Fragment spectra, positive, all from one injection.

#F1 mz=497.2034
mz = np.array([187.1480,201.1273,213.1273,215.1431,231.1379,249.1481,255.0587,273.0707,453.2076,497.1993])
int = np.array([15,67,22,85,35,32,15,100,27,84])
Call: Unknown. It comes off at 210 s.

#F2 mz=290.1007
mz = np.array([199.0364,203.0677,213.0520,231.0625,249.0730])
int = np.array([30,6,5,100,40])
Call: Best ion formula, uncertain: C13H17NNaO5+. Another ion of the same compound would help confirm this. It comes off at 203 s.
Peak assignments: 199.0364 = C10H8NaO3+ (loss of C3H9NO2); 203.0677 = C10H12NaO3+ (loss of C3H5NO2); 213.0520 = C11H10NaO3+ (loss of C2H7NO2); 231.0625 = C11H12NaO4+ (loss of C2H5NO); 249.0730 = C11H14NaO5+ (loss of C2H3N)

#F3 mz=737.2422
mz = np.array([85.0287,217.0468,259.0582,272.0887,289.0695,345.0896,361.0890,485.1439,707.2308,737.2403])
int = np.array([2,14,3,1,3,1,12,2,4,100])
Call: Ion C36H42NaO15+, likely [M+Na]+ of C36H42O15; structure open. It comes off at 213 s.
Peak assignments: 85.0287 = C4H5O2+; 217.0468 = C10H10NaO4+; 259.0582 = C12H12NaO5+; 272.0887 = C12H16O7+•; 289.0695 = C13H14NaO6+; 345.0896 = C23H14NaO2+; 361.0890 = C16H18NaO8+; 707.2308 = C35H40NaO14+ (loss of CH2O); 737.2403 = precursor

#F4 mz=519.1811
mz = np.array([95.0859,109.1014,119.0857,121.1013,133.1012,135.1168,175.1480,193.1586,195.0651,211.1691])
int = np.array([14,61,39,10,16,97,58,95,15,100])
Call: Ion C24H32NaO11+, likely [M+Na]+ of C24H32O11; structure open. A better scan would help confirm this. It comes off at 207 s.
Peak assignments: 95.0859 = C7H11+; 109.1014 = C8H13+; 119.0857 = C9H11+; 121.1013 = C9H13+; 133.1012 = C10H13+; 135.1168 = C10H15+; 175.1480 = C13H19+; 193.1586 = C13H21O+; 195.0651 = C10H11O4+; 211.1691 = C13H23O2+

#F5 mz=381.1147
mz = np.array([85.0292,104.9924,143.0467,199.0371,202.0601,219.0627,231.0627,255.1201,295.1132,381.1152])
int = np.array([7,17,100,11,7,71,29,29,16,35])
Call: Ion C16H22NaO9+, likely [M+Na]+ of C16H22O9; structure open. It comes off at 206 s.
Peak assignments: 85.0292 = C4H5O2+; 143.0467 = C8H8NaO+; 199.0371 = C10H8NaO3+ (loss of C6H14O6); 219.0627 = C10H12NaO4+ (loss of C6H10O5); 231.0627 = C11H12NaO4+ (loss of C5H10O5); 381.1152 = precursor

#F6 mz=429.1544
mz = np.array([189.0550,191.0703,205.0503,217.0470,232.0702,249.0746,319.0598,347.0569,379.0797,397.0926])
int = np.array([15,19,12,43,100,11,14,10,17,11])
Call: Not annotated. It comes off at 224 s.

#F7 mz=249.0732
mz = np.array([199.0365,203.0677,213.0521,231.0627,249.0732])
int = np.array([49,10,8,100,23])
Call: [M+Na]+ of C11H14O5; best candidate, uncertain: Genipin, COC(=O)C1=COC(O)C2C(CO)=CCC12. Class: Prenol lipids. It comes off at 213 s.
Chance of each structure for C11H14O5 [M+Na]+: 58% Genipin, COC(=O)C1=COC(O)C2C(CO)=CCC12; 7% COC(=O)C1=C2CCC(C)=C2C(O)OC1O; 35% something else
Peak assignments: 203.0677 = C10H12NaO3+ (loss of CH2O2); 231.0627 = C11H12NaO4+ (loss of H2O); 249.0732 = precursor

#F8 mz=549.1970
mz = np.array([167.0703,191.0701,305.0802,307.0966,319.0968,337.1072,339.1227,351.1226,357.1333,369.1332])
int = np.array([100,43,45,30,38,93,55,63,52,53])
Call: Tentatively COc1cc(C2Oc3c(OC)cc(C=CC=O)cc3C2COC2OC(CO)C(O)C(O)C2O)cc(OC)c1O or a related isomer (C27H32O12, [M+H]+). It comes off at 221 s.
Chance of each structure for C27H32O12 [M+H]+: 29% COc1cc(C2Oc3c(OC)cc(C=CC=O)cc3C2COC2OC(CO)C(O)C(O)C2O)cc(OC)c1O; 71% something else
Peak assignments: 167.0703 = C9H11O3+; 191.0701 = C11H11O3+; 307.0966 = C19H15O4+; 337.1072 = C20H17O5+; 339.1227 = C20H19O5+; 351.1226 = C21H19O5+ (loss of C6H14O7); 357.1333 = C20H21O6+ (loss of C7H12O6); 369.1332 = C21H21O6+ (loss of C6H12O6)

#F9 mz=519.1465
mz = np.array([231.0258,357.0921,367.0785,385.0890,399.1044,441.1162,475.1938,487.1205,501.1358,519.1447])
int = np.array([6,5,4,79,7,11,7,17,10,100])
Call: Candidate ion formulas, none certain: C20H27N2O14+ 0.14. It comes off at 220 s.

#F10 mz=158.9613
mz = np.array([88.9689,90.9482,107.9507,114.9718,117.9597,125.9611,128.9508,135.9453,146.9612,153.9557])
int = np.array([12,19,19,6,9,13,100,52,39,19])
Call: Likely inorganic or metal-containing ion. It comes off at 217 s.

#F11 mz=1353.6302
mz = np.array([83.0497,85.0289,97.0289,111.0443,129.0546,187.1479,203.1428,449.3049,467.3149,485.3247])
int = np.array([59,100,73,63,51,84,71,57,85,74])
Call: Best ion formula, uncertain: C63H101O31+. It comes off at 224 s.
Peak assignments: 83.0497 = C5H7O+; 85.0289 = C4H5O2+; 97.0289 = C5H5O2+; 111.0443 = C6H7O2+; 129.0546 = C6H9O3+; 187.1479 = C14H19+; 203.1428 = C14H19O+; 449.3049 = C30H41O3+

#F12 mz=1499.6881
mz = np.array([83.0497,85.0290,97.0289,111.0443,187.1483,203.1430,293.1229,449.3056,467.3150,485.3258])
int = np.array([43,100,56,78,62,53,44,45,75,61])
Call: Low-mass fragments fit 111.0443 C6H7O2+, 97.0289 C5H5O2+, 85.0290 C4H5O2+, 83.0497 C5H7O+. It comes off at 227 s.

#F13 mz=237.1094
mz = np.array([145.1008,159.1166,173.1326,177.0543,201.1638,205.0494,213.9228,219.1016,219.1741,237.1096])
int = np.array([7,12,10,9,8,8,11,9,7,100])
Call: Ion formula C11H18NaO4+; adduct and structure open. Possibly formed in the source. It comes off at 205 s.

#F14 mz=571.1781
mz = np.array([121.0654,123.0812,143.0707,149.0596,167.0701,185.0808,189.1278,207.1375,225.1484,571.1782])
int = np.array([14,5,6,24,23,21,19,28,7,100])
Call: Best ion formula, uncertain: C27H32NaO12+. It comes off at 221 s.
Peak assignments: 121.0654 = C8H9O+; 123.0812 = C8H11O+; 143.0707 = C7H11O3+; 149.0596 = C9H9O2+; 167.0701 = C9H11O3+; 185.0808 = C9H13O4+; 189.1278 = C13H17O+; 207.1375 = C13H19O2+; 225.1484 = C13H21O3+; 571.1782 = precursor

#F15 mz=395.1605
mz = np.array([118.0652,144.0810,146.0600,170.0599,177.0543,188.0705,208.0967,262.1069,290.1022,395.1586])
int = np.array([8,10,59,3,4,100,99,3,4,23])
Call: Ion C22H23N2O5+, likely [M+H]+ of C22H22N2O5; structure open. It comes off at 211 s.
Peak assignments: 118.0652 = C8H8N+; 144.0810 = C10H10N+; 146.0600 = C9H8NO+; 177.0543 = C10H9O3+; 188.0705 = C11H10NO2+; 208.0967 = C11H14NO3+ (loss of C11H9NO2); 395.1586 = precursor

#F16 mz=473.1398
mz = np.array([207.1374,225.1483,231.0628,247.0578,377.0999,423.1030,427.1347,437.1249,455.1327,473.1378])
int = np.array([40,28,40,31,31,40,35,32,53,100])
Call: Neutral losses: CH2O2 to 427.1347. It comes off at 217 s.

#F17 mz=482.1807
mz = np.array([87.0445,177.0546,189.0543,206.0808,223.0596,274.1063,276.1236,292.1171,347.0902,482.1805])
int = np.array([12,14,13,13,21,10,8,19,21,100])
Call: Low-mass fragments fit 87.0445 C4H7O2+. It comes off at 218 s.

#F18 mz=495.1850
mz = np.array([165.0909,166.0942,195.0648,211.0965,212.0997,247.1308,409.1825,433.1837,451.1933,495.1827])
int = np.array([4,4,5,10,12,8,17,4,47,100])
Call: Best ion formula, uncertain: C22H32NaO11+. It comes off at 208 s.
Peak assignments: 165.0909 = C10H13O2+; 195.0648 = C10H11O4+; 211.0965 = C11H15O4+; 247.1308 = C13H20NaO3+; 433.1837 = C21H30NaO8+ (loss of CH2O3); 451.1933 = C21H32NaO9+ (loss of CO2); 495.1827 = precursor

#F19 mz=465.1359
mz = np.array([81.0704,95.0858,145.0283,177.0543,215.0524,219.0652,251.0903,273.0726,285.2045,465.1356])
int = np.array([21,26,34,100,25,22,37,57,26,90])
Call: Best ion formula, uncertain: C20H26NaO11+. It comes off at 218 s.
Peak assignments: 81.0704 = C6H9+; 95.0858 = C7H11+; 145.0283 = C9H5O2+; 177.0543 = C10H9O3+; 215.0524 = C7H12NaO6+; 219.0652 = C12H11O4+; 251.0903 = C11H16NaO5+; 465.1356 = precursor

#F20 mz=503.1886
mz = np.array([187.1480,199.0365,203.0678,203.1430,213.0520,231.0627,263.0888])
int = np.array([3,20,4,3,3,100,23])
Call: Best ion formula, uncertain: C24H32NaO10+. It comes off at 228 s.
Peak assignments: 199.0365 = C10H8NaO3+; 231.0627 = C11H12NaO4+; 263.0888 = C12H16NaO5+

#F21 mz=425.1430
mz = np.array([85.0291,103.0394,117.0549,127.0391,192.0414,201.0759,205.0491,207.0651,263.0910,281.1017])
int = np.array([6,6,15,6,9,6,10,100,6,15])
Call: Best ion formula, uncertain: C20H25O10+. It comes off at 215 s.
Peak assignments: 85.0291 = C4H5O2+; 103.0394 = C4H7O3+; 117.0549 = C5H9O3+; 127.0391 = C6H7O3+; 201.0759 = C9H13O5+; 205.0491 = C11H9O4+; 207.0651 = C11H11O4+; 281.1017 = C14H17O6+ (loss of C6H8O4)

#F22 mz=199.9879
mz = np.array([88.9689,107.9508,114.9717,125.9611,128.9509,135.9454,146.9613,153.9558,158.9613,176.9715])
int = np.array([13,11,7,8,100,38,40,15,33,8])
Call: Likely inorganic or metal-containing ion. It comes off at 212 s.

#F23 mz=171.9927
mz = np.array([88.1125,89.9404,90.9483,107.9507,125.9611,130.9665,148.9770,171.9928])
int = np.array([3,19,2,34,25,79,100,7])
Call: Likely inorganic or metal-containing ion. It comes off at 211 s.

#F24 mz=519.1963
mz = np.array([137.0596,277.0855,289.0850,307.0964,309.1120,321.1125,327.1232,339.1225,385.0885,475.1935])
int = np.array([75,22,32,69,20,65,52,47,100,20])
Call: No annotation. It comes off at 225 s.

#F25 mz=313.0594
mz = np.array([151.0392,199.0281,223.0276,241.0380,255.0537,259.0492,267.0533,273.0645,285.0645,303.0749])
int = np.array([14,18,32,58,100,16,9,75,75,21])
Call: Likely metal adduct ion. It comes off at 211 s.

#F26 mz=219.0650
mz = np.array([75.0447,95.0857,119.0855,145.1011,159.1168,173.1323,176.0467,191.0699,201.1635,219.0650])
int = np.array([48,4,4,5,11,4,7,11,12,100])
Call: Ion formula C12H11O4+; adduct and structure open. It comes off at 218 s.

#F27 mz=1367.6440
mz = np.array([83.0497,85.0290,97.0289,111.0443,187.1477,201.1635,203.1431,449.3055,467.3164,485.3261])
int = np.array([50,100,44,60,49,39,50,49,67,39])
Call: Best ion formula, uncertain: C64H103O31+. It comes off at 228 s.
Peak assignments: 83.0497 = C5H7O+; 85.0290 = C4H5O2+; 97.0289 = C5H5O2+; 111.0443 = C6H7O2+; 187.1477 = C14H19+; 201.1635 = C15H21+; 203.1431 = C14H19O+; 449.3055 = C30H41O3+; 467.3164 = C30H43O4+; 485.3261 = C30H45O5+

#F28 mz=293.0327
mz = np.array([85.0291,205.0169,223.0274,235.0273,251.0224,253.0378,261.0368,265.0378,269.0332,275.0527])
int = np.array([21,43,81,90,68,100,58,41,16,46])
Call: Candidate ion formulas, none certain: C10H13O8S+ 0.78. The first would be C10H12O8S as [M+H]+. Assuming C10H13O8S+: peaks explained: 265.0378 C9H13O7S+, 251.0224 C8H11O7S+, 235.0273 C8H11O6S+, 223.0274 C7H11O6S+, 205.0169 C7H9O5S+, 85.0291 C4H5O2+. Neutral losses: CO to 265.0378, C2H2O to 251.0224. It comes off at 203 s.

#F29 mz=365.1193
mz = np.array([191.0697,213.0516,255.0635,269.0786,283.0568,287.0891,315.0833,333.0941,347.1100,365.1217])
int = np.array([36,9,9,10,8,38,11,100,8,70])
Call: Best ion formula, uncertain: C16H22NaO8+. It comes off at 204 s.
Peak assignments: 191.0697 = C11H11O3+ (loss of C5H11NaO5); 287.0891 = C14H16NaO5+ (loss of C2H6O3); 333.0941 = C15H18NaO7+ (loss of CH4O); 347.1100 = C16H20NaO7+ (loss of H2O); 365.1217 = precursor

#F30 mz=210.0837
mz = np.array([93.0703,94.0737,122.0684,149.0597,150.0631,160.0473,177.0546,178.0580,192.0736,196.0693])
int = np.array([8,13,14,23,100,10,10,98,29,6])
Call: Ion formula C11H13O4+; adduct and structure open. The selected precursor is its M+1 isotope peak. It comes off at 222 s.

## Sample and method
Sample origin: Stachytarpheta cayennensis
Mass spectrometer: Q Exactive
Preparation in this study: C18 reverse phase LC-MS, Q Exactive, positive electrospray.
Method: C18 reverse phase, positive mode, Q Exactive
Latitude and longitude as deposited: 21.63 N, 158.04 W
Material: plant
Extract: methanol-water (4:1)
Title: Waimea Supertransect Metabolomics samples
